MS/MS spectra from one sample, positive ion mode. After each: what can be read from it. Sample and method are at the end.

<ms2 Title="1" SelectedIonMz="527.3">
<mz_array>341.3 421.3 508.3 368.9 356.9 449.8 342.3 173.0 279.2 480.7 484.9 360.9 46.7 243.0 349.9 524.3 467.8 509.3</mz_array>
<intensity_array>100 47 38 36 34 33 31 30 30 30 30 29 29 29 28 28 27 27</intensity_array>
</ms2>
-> Tentative composition C24H43N6O7+. This spectrum alone may not be enough to confirm it. Eluted at 1629 s.

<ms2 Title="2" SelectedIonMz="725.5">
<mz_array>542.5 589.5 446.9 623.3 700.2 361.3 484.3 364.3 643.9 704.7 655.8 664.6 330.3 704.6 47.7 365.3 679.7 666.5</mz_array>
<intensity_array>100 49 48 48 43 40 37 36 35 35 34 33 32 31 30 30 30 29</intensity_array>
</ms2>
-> Tentative composition C47H74NaO4+. This spectrum alone may not be enough to confirm it. Eluted at 1689 s.

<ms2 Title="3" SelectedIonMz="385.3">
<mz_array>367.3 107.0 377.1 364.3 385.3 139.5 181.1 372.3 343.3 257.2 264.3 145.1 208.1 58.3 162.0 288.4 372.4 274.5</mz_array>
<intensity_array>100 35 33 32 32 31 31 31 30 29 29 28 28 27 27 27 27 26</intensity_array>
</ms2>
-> Tentative composition C21H41N2O4+. This spectrum alone may not be enough to confirm it. Eluted at 1972 s.

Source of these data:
Species: Mus musculus
Instrument: maXis
Material: intestine
Dataset: Autism MIA mouse model 20140808
MassIVE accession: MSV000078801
